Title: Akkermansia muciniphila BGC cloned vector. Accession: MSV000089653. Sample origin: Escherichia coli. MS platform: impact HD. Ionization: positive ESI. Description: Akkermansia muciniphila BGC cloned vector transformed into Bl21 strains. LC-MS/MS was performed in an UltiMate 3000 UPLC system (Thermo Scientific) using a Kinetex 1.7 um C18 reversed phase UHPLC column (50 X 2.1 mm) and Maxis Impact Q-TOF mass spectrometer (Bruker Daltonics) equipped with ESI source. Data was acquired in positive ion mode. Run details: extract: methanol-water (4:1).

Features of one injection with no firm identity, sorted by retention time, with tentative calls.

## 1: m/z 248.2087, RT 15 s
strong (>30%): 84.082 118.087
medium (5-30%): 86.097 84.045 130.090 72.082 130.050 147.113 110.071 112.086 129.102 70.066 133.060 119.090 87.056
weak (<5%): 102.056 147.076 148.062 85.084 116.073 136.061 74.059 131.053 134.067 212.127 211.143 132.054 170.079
Low-mass fragments fit 86.097 C5H12N+, 70.066 C4H8N+. Possible markers: 86.097 (leucine or isoleucine immonium).

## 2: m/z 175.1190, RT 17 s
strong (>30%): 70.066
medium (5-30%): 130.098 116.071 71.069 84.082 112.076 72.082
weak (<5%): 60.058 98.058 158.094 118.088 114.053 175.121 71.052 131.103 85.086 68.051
[M+H]+ of C6H14N4O2, probably Arginine, NC(N)=NCCCC(N)C(=O)O. Likely class: Carboxylic acids and derivatives. Confidence 0.84.
Candidates for C6H14N4O2 [M+H]+, with the chance of each: Arginine, NC(N)=NCCCC(N)C(=O)O: 0.84 | something else: 0.16
Peaks: m/z 70.066 C4H8N+ | m/z 84.082 C5H10N+ (loss of CH5N3O2) | m/z 116.071 C5H10NO2+ from *CCCC(N)C(=O)O | m/z 130.098 C5H12N3O+ (loss of CH3NO) | m/z 175.121 C6H15N4O2+ precursor

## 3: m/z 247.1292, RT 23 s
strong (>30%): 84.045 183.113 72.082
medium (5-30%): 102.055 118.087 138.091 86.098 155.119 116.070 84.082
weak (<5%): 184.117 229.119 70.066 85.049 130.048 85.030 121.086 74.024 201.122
Tentatively H-glu-val-oh, CC(C)C(NC(=O)C(N)CCC(=O)O)C(=O)O or a related isomer (C10H18N2O5, [M+H]+). Likely class: Carboxylic acids and derivatives. Confidence 0.64.
Candidates for C10H18N2O5 [M+H]+, with the chance of each: H-glu-val-oh, CC(C)C(NC(=O)C(N)CCC(=O)O)C(=O)O: 0.64 | gamma-glutamylvaline, CC(C)C(NC(=O)CCC(N)C(=O)O)C(=O)O: 0.04 | something else: 0.32
Peaks: m/z 70.066 C4H8N+ | m/z 84.045 C4H6NO+ | m/z 84.082 C5H10N+ | m/z 102.055 C4H8NO2+ | m/z 116.070 C5H10NO2+ | m/z 118.087 C5H12NO2+ | m/z 138.091 C8H12NO+ | m/z 155.119 C8H15N2O+ (loss of C2H4O4) | m/z 183.113 C9H15N2O2+ (loss of CH2O2 + H2O) | m/z 229.119 C10H17N2O4+ (loss of H2O)

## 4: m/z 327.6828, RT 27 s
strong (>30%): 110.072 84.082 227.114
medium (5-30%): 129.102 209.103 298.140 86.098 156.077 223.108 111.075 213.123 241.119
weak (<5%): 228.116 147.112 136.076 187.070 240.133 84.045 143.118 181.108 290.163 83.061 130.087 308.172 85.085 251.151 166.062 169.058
Low-mass fragments fit 110.072 C5H8N3+. Possible markers: 110.072 (histidine immonium).

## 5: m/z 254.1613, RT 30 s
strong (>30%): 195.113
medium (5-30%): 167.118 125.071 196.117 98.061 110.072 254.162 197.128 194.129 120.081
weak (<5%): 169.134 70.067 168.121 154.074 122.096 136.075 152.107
Tentatively Verpacamide A, NC(N)=NCCCC1NC(=O)C2CCCN2C1=O or a related isomer (C11H19N5O2, [M+H]+). Likely class: Carboxylic acids and derivatives. Confidence 0.66.
Candidates for C11H19N5O2 [M+H]+, with the chance of each: Verpacamide A, NC(N)=NCCCC1NC(=O)C2CCCN2C1=O: 0.66 | something else: 0.34
Peaks: m/z 98.061 C5H8NO+ | m/z 110.072 C5H8N3+ | m/z 120.081 C8H10N+ | m/z 125.071 C6H9N2O+ | m/z 167.118 C9H15N2O+ (loss of C2H5N3O) | m/z 169.134 C9H17N2O+ (loss of C2H3N3O) | m/z 194.129 C10H16N3O+ (loss of CH4N2O) | m/z 195.113 C10H15N2O2+ (loss of CH5N3) | m/z 197.128 C10H17N2O2+ (loss of CH3N3) | m/z 254.162 C11H20N5O2+ precursor

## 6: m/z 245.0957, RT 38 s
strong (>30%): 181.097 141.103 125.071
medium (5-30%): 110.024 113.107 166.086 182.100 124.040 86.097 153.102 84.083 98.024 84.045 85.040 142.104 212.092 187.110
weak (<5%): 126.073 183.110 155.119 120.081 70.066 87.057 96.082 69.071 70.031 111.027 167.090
Tentative composition C10H17N2O3S+. Confidence 0.68.
Candidates for C10H16N2O3S [M+H]+, with the chance of each: Cyclo(L-Pro-OMet), C[S+]([O-])CCC1NC(=O)C2CCCN2C1=O: 0.44 | something else: 0.56
Peaks: m/z 84.045 C4H6NO+ | m/z 85.040 C3H5N2O+ | m/z 86.097 C5H12N+ | m/z 98.024 C4H4NO2+ | m/z 110.024 C5H4NO2+ | m/z 113.107 C6H13N2+ | m/z 124.040 C6H6NO2+ | m/z 125.071 C6H9N2O+ | m/z 141.103 C7H13N2O+ | m/z 153.102 C8H13N2O+ (loss of C2H4O2S) | m/z 166.086 C9H12NO2+ (loss of CH5NOS) | m/z 181.097 C9H13N2O2+ (loss of CH4OS)

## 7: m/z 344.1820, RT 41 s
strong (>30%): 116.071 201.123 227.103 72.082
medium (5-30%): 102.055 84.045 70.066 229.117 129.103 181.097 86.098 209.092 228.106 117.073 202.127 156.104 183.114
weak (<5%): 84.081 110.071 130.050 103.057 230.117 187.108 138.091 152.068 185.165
Tentatively Glu-Val-Pro, CC(C)C(NC(=O)C(N)CCC(=O)O)C(=O)N1CCCC1C(=O)O or a related isomer (C15H25N3O6, [M+H]+). Likely class: Carboxylic acids and derivatives. Confidence 0.56.
Candidates for C15H25N3O6 [M+H]+, with the chance of each: Glu-Val-Pro, CC(C)C(NC(=O)C(N)CCC(=O)O)C(=O)N1CCCC1C(=O)O: 0.56 | something else: 0.44
Peaks: m/z 70.066 C4H8N+ | m/z 72.082 C4H10N+ | m/z 84.045 C4H6NO+ | m/z 84.081 C5H10N+ | m/z 102.055 C4H8NO2+ | m/z 116.071 C5H10NO2+ | m/z 129.103 C6H13N2O+ | m/z 181.097 C9H13N2O2+ | m/z 183.114 C9H15N2O2+ | m/z 201.123 C9H17N2O3+ | m/z 209.092 C10H13N2O3+ | m/z 227.103 C10H15N2O4+

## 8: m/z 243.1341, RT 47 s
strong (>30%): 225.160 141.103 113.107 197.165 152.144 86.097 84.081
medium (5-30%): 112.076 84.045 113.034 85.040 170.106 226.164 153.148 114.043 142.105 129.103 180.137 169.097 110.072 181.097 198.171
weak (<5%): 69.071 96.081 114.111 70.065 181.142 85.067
C11H19N2O4+; most likely C11H18N2O4 as [M+H]+. No structure assigned. Confidence 0.89.
Peaks: m/z 84.045 C4H6NO+ | m/z 84.081 C5H10N+ | m/z 85.040 C3H5N2O+ | m/z 86.097 C5H12N+ | m/z 96.081 C6H10N+ | m/z 112.076 C6H10NO+ | m/z 113.034 C4H5N2O2+ | m/z 113.107 C6H13N2+ | m/z 129.103 C6H13N2O+ | m/z 141.103 C7H13N2O+ | m/z 152.144 C10H18N+ (loss of CHNO4) | m/z 169.097 C8H13N2O2+ (loss of C3H6O2) | m/z 181.097 C9H13N2O2+ (loss of C2H6O2)

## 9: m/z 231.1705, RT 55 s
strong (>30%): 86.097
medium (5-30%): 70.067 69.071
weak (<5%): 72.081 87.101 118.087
Tentatively H-Ile-Val-OH, CCC(C)C(N)C(=O)NC(C(=O)O)C(C)C or a related isomer (C11H22N2O3, [M+H]+). Likely class: Carboxylic acids and derivatives. Confidence 0.52.
Candidates for C11H22N2O3 [M+H]+, with the chance of each: H-Ile-Val-OH, CCC(C)C(N)C(=O)NC(C(=O)O)C(C)C: 0.52 | Leucylvaline, CC(C)CC(N)C(=O)NC(C(=O)O)C(C)C: 0.06 | something else: 0.42
Peaks: m/z 69.071 C5H9+ | m/z 86.097 C5H12N+

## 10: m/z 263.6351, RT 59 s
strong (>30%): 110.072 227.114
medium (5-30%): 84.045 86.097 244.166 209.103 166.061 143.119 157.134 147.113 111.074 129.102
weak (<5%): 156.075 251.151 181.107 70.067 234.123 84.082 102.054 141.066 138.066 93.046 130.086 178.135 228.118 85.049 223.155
No confident match or formula.

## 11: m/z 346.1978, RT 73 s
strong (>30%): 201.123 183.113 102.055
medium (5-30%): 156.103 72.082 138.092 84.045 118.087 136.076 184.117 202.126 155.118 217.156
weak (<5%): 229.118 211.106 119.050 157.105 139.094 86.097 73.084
Tentatively Glu-Val-Val, CC(C)C(NC(=O)C(NC(=O)C(N)CCC(=O)O)C(C)C)C(=O)O or a related isomer (C15H27N3O6, [M+H]+). Likely class: Polypeptides. Confidence 0.57.
Candidates for C15H27N3O6 [M+H]+, with the chance of each: Glu-Val-Val, CC(C)C(NC(=O)C(NC(=O)C(N)CCC(=O)O)C(C)C)C(=O)O: 0.57 | something else: 0.43
Peaks: m/z 72.082 C4H10N+ | m/z 84.045 C4H6NO+ | m/z 102.055 C4H8NO2+ | m/z 118.087 C5H12NO2+ | m/z 136.076 C8H10NO+ | m/z 138.092 C8H12NO+ | m/z 155.118 C8H15N2O+ | m/z 156.103 C8H14NO2+ | m/z 183.113 C9H15N2O2+ | m/z 201.123 C9H17N2O3+ | m/z 217.156 C10H21N2O3+

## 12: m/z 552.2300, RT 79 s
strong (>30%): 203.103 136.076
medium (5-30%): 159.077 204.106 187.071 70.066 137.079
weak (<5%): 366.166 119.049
Tentatively CC(NC(=O)C(N)CC(=O)O)C(=O)NC(Cc1ccc(O)cc1)C(=O)N1CCCC1C(=O)NC(CO)C(=O)O or a related isomer (C24H33N5O10, [M+H]+). Likely class: Polypeptides. Confidence 0.52.
Candidates for C24H33N5O10 [M+H]+, with the chance of each: CC(NC(=O)C(N)CC(=O)O)C(=O)NC(Cc1ccc(O)cc1)C(=O)N1CCCC1C(=O)NC(CO)C(=O)O: 0.24 | NCC(=O)NC(CCC(=O)O)C(=O)NC(Cc1ccc(O)cc1)C(=O)N1CCCC1C(=O)NC(CO)C(=O)O (in silico): 0.03 | something else: 0.73
Peaks: m/z 70.066 C4H8N+ | m/z 136.076 C8H10NO+ | m/z 159.077 C6H11N2O3+ | m/z 187.071 C7H11N2O4+ | m/z 203.103 C8H15N2O4+

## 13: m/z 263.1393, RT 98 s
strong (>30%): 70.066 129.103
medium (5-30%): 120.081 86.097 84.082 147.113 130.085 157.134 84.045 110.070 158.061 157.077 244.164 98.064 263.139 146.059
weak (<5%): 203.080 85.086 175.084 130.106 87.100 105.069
[M+H]+ of C14H18N2O3; probably Prolylyphenylalanine, O=C(O)C(Cc1ccccc1)NC(=O)C1CCCN1 or a near isomer. Likely class: Carboxylic acids and derivatives. Confidence 0.74.
Candidates for C14H18N2O3 [M+H]+, with the chance of each: Prolylyphenylalanine, O=C(O)C(Cc1ccccc1)NC(=O)C1CCCN1: 0.74 | something else: 0.26
Peaks: m/z 70.066 C4H8N+ | m/z 84.045 C4H6NO+ | m/z 84.082 C5H10N+ | m/z 86.097 C5H12N+ | m/z 120.081 C8H10N+ | m/z 129.103 C6H13N2O+ | m/z 147.113 C6H15N2O2+ | m/z 157.077 C10H9N2+ | m/z 158.061 C10H8NO+ | m/z 263.139 C14H19N2O3+ precursor

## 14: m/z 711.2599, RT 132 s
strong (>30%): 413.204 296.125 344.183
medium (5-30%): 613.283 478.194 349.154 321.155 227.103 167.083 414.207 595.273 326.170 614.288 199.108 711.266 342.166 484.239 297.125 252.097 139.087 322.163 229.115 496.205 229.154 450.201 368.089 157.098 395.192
Precursor loses H3PO4 to 613.283. Low-mass fragments fit 139.087 C7H11N2O+.

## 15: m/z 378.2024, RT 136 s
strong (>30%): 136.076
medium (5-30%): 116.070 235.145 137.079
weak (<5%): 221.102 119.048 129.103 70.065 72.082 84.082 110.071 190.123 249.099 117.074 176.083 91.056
[M+H]+ of C19H27N3O5; probably Tyr-Val-Pro, CC(C)C(NC(=O)C(N)Cc1ccc(O)cc1)C(=O)N1CCCC1C(=O)O or a near isomer. Likely class: Carboxylic acids and derivatives. Confidence 0.78.
Candidates for C19H27N3O5 [M+H]+, with the chance of each: Tyr-Val-Pro, CC(C)C(NC(=O)C(N)Cc1ccc(O)cc1)C(=O)N1CCCC1C(=O)O: 0.78 | something else: 0.22
Peaks: m/z 116.070 C5H10NO2+ | m/z 136.076 C8H10NO+ | m/z 235.145 C13H19N2O2+

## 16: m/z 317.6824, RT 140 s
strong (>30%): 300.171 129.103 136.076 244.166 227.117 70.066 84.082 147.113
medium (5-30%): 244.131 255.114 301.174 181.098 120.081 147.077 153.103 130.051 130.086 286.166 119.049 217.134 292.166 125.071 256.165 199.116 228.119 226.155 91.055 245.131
No confident match or formula.

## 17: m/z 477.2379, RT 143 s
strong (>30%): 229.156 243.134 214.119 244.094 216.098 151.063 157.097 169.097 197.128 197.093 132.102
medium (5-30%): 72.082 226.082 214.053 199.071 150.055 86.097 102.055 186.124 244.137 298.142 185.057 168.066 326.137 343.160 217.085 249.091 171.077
C20H37N4O7S+; most likely C20H36N4O7S as [M+H]+. No structure assigned. Likely class: Polypeptides. A better scan would help confirm this. Confidence 0.86.
Candidates for C20H36N4O7S [M+H]+, with the chance of each: CCC(C)C(NC(=O)C1CCCN1C(=O)C(CCS(C)=O)NC(=O)C(N)C(C)O)C(=O)O (in silico): 0.07 | CC(C)CC(NC(=O)C1CCCN1C(=O)C(CCS(C)=O)NC(=O)C(N)C(C)O)C(=O)O (in silico): 0.03 | something else: 0.90
Peaks: m/z 72.082 C4H10N+ | m/z 86.097 C5H12N+ | m/z 102.055 C4H8NO2+ | m/z 132.102 C6H14NO2+ | m/z 150.055 C8H8NO2+ | m/z 151.063 C6H7N4O+ | m/z 157.097 C7H13N2O2+ | m/z 168.066 C8H10NO3+ | m/z 169.097 C8H13N2O2+ | m/z 171.077 C7H11N2O3+ | m/z 186.124 C8H16N3O2+ | m/z 197.093 C9H13N2O3+ | m/z 197.128 C10H17N2O2+ | m/z 199.071 C8H11N2O4+ | m/z 214.053 C9H12NO3S+ | m/z 214.119 C9H16N3O3+ | m/z 216.098 C8H14N3O4+ | m/z 217.085 C11H11N3O2+• | m/z 226.082 C15H14S+• | m/z 229.156 C11H21N2O3+ | m/z 243.134 C11H19N2O4+ | m/z 244.094 C9H14N3O5+ | m/z 298.142 C15H22O6+• | m/z 326.137 C16H22O7+• | m/z 343.160 C18H23N4OS+

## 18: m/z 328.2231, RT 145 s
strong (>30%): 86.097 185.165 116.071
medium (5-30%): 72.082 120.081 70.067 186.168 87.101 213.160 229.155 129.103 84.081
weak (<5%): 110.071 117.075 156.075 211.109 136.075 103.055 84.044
Tentatively Leu-Val-Pro, CC(C)CC(N)C(=O)NC(C(=O)N1CCCC1C(=O)O)C(C)C or a related isomer (C16H29N3O4, [M+H]+). Likely class: Carboxylic acids and derivatives. Confidence 0.52.
Candidates for C16H29N3O4 [M+H]+, with the chance of each: Ile-Val-Pro, CCC(C)C(N)C(=O)NC(C(=O)N1CCCC1C(=O)O)C(C)C: 0.10 | Val-Ile-Pro, CCC(C)C(NC(=O)C(N)C(C)C)C(=O)N1CCCC1C(=O)O: 0.08 | Leu-Val-Pro, CC(C)CC(N)C(=O)NC(C(=O)N1CCCC1C(=O)O)C(C)C: 0.06 | Val-Leu-Pro, CC(C)CC(NC(=O)C(N)C(C)C)C(=O)N1CCCC1C(=O)O: 0.04 | something else: 0.72
Peaks: m/z 72.082 C4H10N+ | m/z 84.081 C5H10N+ | m/z 86.097 C5H12N+ | m/z 110.071 C5H8N3+ | m/z 116.071 C5H10NO2+ | m/z 120.081 C8H10N+ | m/z 129.103 C6H13N2O+ | m/z 185.165 C10H21N2O+ | m/z 213.160 C11H21N2O2+ | m/z 229.155 C11H21N2O3+ (loss of C5H9NO)

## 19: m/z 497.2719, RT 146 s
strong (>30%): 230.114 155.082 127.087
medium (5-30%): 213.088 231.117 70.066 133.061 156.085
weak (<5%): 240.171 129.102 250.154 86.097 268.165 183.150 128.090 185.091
Tentatively CCC(C)C(NC(=O)C1CCCN1C(=O)CN)C(=O)N1CCCC1C(=O)NC(CC(N)=O)C(=O)O or a related isomer (C22H36N6O7, [M+H]+). Likely class: Polypeptides. Confidence 0.52.
Candidates for C22H36N6O7 [M+H]+, with the chance of each: CCC(C)C(NC(=O)C1CCCN1C(=O)CN)C(=O)N1CCCC1C(=O)NC(CC(N)=O)C(=O)O: 0.30 | CC(C)CC(NC(=O)C1CCCN1C(=O)CN)C(=O)N1CCCC1C(=O)NC(CC(N)=O)C(=O)O (in silico): 0.10 | something else: 0.60
Peaks: m/z 70.066 C4H8N+ | m/z 127.087 C6H11N2O+ | m/z 129.102 C6H13N2O+ | m/z 133.061 C4H9N2O3+ | m/z 155.082 C7H11N2O2+ | m/z 213.088 C9H13N2O4+ | m/z 230.114 C9H16N3O4+ | m/z 240.171 C12H22N3O2+
